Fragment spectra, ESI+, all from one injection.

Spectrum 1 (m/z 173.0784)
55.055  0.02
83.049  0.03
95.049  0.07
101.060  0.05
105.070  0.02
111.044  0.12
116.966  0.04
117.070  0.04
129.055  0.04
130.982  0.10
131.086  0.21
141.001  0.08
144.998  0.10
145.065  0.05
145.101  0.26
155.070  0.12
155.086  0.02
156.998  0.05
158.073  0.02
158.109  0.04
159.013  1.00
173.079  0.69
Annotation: Tentative composition C6H14NaO4+. Another ion of the same compound would help confirm this. RT = 960 s

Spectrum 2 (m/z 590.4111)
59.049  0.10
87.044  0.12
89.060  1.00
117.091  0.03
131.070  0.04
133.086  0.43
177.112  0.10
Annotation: Likely formula C27H56O12 ([M+NH4]+, ion C27H60NO12+). Class: Organooxygen compounds. RT = 961 s.
Ranked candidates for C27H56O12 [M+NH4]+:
CC(CO)OCC(C)OCC(C)OCC(C)OCC(C)OCCOCCOCCOCCOCCOCCO (in silico) 0.13
CCC(C)COCCOCCOCCOCCOCCOCCOCCOCCOCCOCCOCCO 0.07
CCCCCOCCOCCOCCOCCOCCOCCOCCOCCOCCOCCOCCO 0.03
something else 0.77
Peak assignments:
59.049 C3H7O+
87.044 C4H7O2+
89.060 C4H9O2+
133.086 C6H13O3+
177.112 C8H17O4+

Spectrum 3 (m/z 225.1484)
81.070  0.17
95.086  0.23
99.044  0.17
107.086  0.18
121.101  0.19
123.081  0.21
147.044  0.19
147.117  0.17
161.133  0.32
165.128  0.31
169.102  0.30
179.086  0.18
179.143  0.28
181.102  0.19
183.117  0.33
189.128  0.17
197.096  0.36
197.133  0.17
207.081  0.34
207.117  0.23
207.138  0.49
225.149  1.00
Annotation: Likely formula C13H20O3 ([M+H]+, ion C13H21O3+). RT = 962 s.
Peak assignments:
81.070 C6H9+
95.086 C7H11+
99.044 C5H7O2+
107.086 C8H11+
121.101 C9H13+
123.081 C8H11O+
147.117 C11H15+ loss of C2H6O3
161.133 C12H17+ loss of CH2O2 + H2O
165.128 C11H17O+ loss of C2H4O2
179.143 C12H19O+ loss of CH2O2
189.128 C13H17O+ loss of 2 H2O
207.138 C13H19O2+ loss of H2O
225.149 precursor

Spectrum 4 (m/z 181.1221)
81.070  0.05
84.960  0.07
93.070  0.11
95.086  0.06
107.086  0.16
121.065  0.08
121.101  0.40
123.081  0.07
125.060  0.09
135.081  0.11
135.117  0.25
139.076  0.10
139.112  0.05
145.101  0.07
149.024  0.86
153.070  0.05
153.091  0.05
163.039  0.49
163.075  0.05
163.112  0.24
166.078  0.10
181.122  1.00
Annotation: Ion formula C11H17O2+; adduct and structure open. RT = 962 s.
Peak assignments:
81.070 C6H9+
93.070 C7H9+ loss of C4H8O2
95.086 C7H11+ loss of C4H6O2
107.086 C8H11+ loss of C3H6O2
121.065 C8H9O+ loss of C3H8O
121.101 C9H13+ loss of C2H4O2
123.081 C8H11O+ loss of C3H6O
125.060 C7H9O2+ loss of C4H8
135.081 C9H11O+ loss of C2H6O
135.117 C10H15+ loss of CH2O2
139.076 C8H11O2+ loss of C3H6
139.112 C9H15O+ loss of C2H2O
145.101 C11H13+ loss of 2 H2O
153.091 C9H13O2+ loss of C2H4
163.112 C11H15O+ loss of H2O
181.122 precursor

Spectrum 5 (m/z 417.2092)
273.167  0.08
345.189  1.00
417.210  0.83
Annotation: Tentative composition C18H34NaO9+. RT = 964 s.
Peak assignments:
273.167 C12H26NaO5+
345.189 C15H30NaO7+ loss of C3H4O2
417.210 precursor

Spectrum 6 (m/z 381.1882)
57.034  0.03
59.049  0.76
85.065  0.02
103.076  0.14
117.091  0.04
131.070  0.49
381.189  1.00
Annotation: Tentative composition C18H30NaO7+. Another ion of the same compound would help confirm this. RT = 964 s.
Peak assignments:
59.049 C3H7O+
103.076 C5H11O2+
117.091 C6H13O2+
131.070 C6H11O3+
381.189 precursor

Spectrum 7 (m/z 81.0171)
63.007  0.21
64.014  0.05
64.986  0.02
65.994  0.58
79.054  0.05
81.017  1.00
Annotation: Losses from the precursor: H2O to 63.007. RT = 964 s

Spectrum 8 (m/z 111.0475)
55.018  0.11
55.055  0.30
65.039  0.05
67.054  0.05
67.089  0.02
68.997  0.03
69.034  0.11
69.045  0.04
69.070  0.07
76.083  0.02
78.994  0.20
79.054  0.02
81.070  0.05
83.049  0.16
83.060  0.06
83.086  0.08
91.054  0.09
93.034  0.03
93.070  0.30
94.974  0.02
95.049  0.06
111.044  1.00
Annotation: No confident match or formula. RT = 965 s

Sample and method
Acquired on: Q Exactive HF
Material: river surface water
Method: LC-HRMS Q Exactive HF, positive mode
Extract: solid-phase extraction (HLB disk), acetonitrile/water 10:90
Setting: river, Luxembourg monitoring
Title: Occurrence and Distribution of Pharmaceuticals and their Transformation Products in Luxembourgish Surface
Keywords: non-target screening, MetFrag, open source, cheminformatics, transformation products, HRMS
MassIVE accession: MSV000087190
